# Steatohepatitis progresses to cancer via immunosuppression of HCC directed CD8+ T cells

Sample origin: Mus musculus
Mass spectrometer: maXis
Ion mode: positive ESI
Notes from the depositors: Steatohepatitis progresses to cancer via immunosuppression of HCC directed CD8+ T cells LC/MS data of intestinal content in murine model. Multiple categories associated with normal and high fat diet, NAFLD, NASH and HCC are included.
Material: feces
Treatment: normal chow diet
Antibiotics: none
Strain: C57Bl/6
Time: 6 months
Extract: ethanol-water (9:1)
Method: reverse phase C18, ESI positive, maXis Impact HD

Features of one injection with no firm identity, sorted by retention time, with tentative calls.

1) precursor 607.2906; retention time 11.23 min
607.2915: 999 C33H44NaO9+ (precursor), 605.4559: 29, 605.3702: 58, 604.4891: 37, 604.3644: 25, 549.2703: 29, 548.2722: 35, 547.2650: 101 C31H40NaO7+ loss of C2H4O2, 520.2423: 30, 519.2330: 18, 505.2201: 37, 462.2335: 37, 460.2213: 105, 446.2007: 36, 445.2013: 29, 433.2512: 21, 433.1978: 20, 431.1921: 18, 348.2605: 20, 277.2224: 18, 184.0716: 20, 177.0561: 35
Best ion formula, uncertain: C33H44NaO9+. This scan alone may not settle the call.

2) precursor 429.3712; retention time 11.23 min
429.3707: 247 C29H49O2+ (precursor), 427.3596: 323, 427.2974: 58, 427.2529: 65, 427.1958: 47, 411.3588: 113 C29H47O+ loss of H2O, 391.2083: 35, 329.9011: 34, 257.1960: 59, 206.1214: 43, 205.1222: 70 C13H17O2+, 195.2176: 36, 188.1055: 45, 187.1112: 36, 166.0938: 113, 165.0895: 999 C10H13O2+, 152.1511: 35, 152.0827: 31, 137.0954: 72 C9H13O+, 120.0812: 36, 119.0822: 29, 78.9669: 32
Best ion formula, uncertain: C29H49O2+.

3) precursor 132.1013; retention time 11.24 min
132.1004: 863 C6H14NO2+ (precursor), 121.0323: 30, 120.0101: 42, 116.9714: 23, 111.0190: 22, 106.0180: 29, 97.0096: 33, 91.9637: 27, 87.0927: 23, 86.0971: 999 C5H12N+ loss of CH2O2
Likely formula C6H13NO2 ([M+H]+, ion C6H14NO2+). Class: Carboxylic acids and derivatives. This scan alone may not settle the call.
Candidates for C6H13NO2 [M+H]+, with the chance of each: 47% Leucine, CC(C)CC(N)C(=O)O; 6% Isoleucine, CCC(C)C(N)C(=O)O; 47% not listed

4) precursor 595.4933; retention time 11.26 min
595.4896: 122 C36H67O6+ (precursor), 593.4664: 91, 593.3956: 129, 593.2672: 86, 592.4828: 91, 592.3962: 103, 578.4807: 318, 577.4814: 999 C36H65O5+ loss of H2O, 559.4718: 332 C36H63O4+ loss of 2 H2O, 541.4607: 83 C36H61O3+ loss of 3 H2O, 416.3621: 90, 297.2411: 137 C18H33O3+, 281.2410: 85, 279.2290: 654 C18H31O2+, 261.2202: 257 C18H29O+, 243.2047: 103, 184.0751: 83, 161.1325: 105 C12H17+, 149.1407: 86, 147.1149: 119 C11H15+, 123.1112: 83, 121.1035: 98
Best ion formula, uncertain: C36H67O6+.

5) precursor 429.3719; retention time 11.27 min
429.3725: 132 C29H49O2+ (precursor), 427.3596: 215, 427.3093: 72, 427.1916: 55, 412.3628: 60, 411.3521: 132, 410.3724: 41, 355.2809: 48, 329.3323: 40, 319.3127: 48, 288.0351: 37, 205.1217: 60 C13H17O2+, 195.1114: 47, 173.1372: 45, 171.1151: 40 C13H15+, 166.0928: 118, 165.0891: 999 C10H13O2+, 157.0960: 43, 147.1113: 47, 138.0918: 68, 122.0661: 37, 105.0683: 41 C8H9+
Best ion formula, uncertain: C29H49O2+.

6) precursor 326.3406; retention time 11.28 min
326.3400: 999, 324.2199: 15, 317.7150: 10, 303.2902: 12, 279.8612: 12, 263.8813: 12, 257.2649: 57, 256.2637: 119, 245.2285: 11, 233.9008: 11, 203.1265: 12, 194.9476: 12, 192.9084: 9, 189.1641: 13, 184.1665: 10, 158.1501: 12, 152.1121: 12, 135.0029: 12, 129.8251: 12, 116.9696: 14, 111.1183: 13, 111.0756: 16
[M+H]+ of C21H43NO; a weak lead is amylamine-C16:0, CCCCCCCCCCCCCCCC(=O)NCCCCC or something close to it.

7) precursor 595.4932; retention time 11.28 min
592.4749: 111, 579.4877: 122, 578.4880: 333, 577.4829: 999 C36H65O5+ loss of H2O, 560.4642: 103, 559.4745: 249 C36H63O4+ loss of 2 H2O, 542.4477: 64, 297.2390: 299 C18H33O3+, 280.2295: 63, 279.2282: 286, 263.2361: 67 C18H31O+, 261.2199: 185 C18H29O+, 251.2381: 70 C17H31O+, 243.2061: 68, 216.1420: 57, 147.1145: 69, 145.0822: 84, 123.1168: 57 C9H15+, 121.0985: 102, 109.1011: 58 C8H13+, 97.1026: 96, 95.0857: 182 C7H11+
Likely formula C36H66O6 ([M+H]+, ion C36H67O6+).

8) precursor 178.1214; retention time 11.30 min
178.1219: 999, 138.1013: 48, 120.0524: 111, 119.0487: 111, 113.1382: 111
Best ion formula, uncertain: C11H16NO+. This scan alone may not settle the call.

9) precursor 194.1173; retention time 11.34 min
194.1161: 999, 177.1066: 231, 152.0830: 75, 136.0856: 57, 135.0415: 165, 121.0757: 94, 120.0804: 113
Best ion formula, uncertain: C11H16NO2+.

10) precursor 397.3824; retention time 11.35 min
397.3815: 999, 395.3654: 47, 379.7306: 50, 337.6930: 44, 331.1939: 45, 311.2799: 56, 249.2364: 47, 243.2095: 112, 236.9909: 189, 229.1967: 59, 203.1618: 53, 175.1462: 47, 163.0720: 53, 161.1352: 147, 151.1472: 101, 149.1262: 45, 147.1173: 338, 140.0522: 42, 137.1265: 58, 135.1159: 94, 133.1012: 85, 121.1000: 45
Ion formula C29H49+; adduct and structure open. This scan alone may not settle the call.

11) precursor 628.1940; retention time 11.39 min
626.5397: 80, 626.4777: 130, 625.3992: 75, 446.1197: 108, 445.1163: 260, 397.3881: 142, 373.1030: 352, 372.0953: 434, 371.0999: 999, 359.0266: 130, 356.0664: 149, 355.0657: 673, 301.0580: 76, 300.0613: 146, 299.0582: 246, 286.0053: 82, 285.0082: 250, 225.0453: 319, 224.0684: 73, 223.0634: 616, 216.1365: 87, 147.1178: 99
Likely siloxane background ion.

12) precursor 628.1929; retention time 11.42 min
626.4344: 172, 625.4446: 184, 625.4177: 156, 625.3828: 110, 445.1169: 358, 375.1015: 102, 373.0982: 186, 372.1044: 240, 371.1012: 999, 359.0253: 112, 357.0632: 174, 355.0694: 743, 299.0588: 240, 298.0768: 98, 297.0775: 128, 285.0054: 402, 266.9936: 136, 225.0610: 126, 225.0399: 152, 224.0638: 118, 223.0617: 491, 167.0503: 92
Likely siloxane background ion. This scan alone may not settle the call.

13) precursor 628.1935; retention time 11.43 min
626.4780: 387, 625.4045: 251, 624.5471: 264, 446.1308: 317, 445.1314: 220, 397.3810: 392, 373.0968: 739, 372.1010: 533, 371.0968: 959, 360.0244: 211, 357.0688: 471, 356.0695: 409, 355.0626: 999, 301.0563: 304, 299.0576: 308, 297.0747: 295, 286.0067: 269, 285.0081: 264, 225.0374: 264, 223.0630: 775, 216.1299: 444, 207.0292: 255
Likely siloxane background ion. This scan alone may not settle the call.

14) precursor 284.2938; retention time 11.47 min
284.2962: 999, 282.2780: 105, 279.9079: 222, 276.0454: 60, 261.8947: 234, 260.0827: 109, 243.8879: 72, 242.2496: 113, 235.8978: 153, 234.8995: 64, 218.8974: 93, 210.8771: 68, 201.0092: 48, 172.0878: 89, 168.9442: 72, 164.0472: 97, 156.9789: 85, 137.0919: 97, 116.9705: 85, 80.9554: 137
Best ion formula, uncertain: C18H38NO+. This scan alone may not settle the call.

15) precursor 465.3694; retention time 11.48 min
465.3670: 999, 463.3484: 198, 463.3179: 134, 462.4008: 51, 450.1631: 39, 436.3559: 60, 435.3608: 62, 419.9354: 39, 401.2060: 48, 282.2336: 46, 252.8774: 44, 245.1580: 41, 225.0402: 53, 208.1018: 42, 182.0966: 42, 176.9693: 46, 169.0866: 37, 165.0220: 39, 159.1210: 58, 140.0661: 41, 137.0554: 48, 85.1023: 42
Neutral losses: CH2O to 435.3608. Fragments with one fitting formula: 85.1023 C6H13+. No formula scored well. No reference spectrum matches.
